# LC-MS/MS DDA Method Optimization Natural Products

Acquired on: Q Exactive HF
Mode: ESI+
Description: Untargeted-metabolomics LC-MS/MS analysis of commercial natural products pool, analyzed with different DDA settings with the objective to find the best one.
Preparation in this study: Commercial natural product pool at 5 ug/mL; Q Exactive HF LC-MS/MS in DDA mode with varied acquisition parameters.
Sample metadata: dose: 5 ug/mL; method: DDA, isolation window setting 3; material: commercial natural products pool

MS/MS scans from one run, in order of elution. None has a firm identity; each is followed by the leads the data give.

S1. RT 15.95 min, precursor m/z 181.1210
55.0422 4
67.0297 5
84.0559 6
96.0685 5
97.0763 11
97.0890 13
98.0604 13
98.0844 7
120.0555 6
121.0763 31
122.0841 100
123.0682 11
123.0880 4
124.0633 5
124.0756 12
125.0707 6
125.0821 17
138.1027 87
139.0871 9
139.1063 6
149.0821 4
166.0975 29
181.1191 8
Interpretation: Low-mass fragments fit 166.0975 C8H12N3O+, 139.0871 C7H11N2O+, 138.1027 C7H12N3+, 125.0821 C5H9N4+, 124.0756 C7H10NO+, 121.0763 C7H9N2+, 120.0555 C6H6N3+, 84.0559 C3H6N3+. No confident formula. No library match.

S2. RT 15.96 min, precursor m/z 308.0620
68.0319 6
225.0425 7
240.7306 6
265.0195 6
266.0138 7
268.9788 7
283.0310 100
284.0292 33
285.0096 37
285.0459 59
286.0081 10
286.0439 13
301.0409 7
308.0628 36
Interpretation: Reads as metal adduct ion. Estimated probability 0.62.

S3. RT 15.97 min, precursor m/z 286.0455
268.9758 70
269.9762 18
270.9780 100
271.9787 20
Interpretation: Reads as inorganic or metal-containing ion. Estimated probability 0.80.

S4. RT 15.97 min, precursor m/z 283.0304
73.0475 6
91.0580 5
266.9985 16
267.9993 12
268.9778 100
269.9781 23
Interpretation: Reads as inorganic or metal-containing ion. Estimated probability 0.80.

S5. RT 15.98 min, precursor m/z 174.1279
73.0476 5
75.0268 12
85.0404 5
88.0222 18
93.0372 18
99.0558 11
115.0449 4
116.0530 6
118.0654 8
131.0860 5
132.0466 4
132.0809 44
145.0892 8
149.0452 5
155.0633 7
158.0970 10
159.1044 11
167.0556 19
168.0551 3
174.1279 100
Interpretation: [M+H]+ of C12H15N; best candidate, uncertain: 2,2,4-Trimethyl-1,2-dihydroquinoline, CC1=CC(C)(C)Nc2ccccc21.

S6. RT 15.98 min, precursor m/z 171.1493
55.0551 11 C4H7+
72.0450 86 C3H6NO+
73.0475 24
83.0861 28 C6H11+
89.0715 100 C3H9N2O+
91.0579 23
92.0502 10 C6H6N+
93.0578 5
97.0764 11 C5H9N2+
111.0920 5 C6H11N2+
114.0736 5
123.0919 8 C7H11N2+
128.1264 7
130.0682 14
168.0509 6
171.1493 89 C9H19N2O+ precursor
Interpretation: Tentatively 3-Cyclohexyl-1,1-dimethylurea, CN(C)C(=O)NC1CCCCC1 or a related isomer (C9H18N2O, [M+H]+). Estimated probability 0.54.
Candidates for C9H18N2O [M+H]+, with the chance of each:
- 3-Cyclohexyl-1,1-dimethylurea, CN(C)C(=O)NC1CCCCC1: 36%
- other: 64%

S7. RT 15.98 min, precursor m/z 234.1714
57.0707 43 C4H9+
88.0220 12
95.0607 15 C5H7N2+
96.0557 10 C4H6N3+
109.1021 6 C8H13+
119.0618 5
137.0823 78 C6H9N4+
151.0239 9
161.0823 100 C8H9N4+
162.0865 8
169.0350 37
169.0496 8
170.0347 7
178.1093 29 C8H12N5+
179.0916 13
179.1070 24
192.0510 65
193.0538 6
211.0269 40
212.0277 8
219.1382 9
227.0223 67
228.0213 7
229.0004 8
Interpretation: Composition C12H20N5+; not identified further. A better scan would help confirm this. Estimated probability 0.93.

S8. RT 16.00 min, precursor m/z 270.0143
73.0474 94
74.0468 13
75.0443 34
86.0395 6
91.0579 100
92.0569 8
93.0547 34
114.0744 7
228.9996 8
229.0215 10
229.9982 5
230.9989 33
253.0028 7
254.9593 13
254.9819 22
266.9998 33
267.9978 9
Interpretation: Reads as siloxane background ion. A better scan would help confirm this. Estimated probability 0.93.
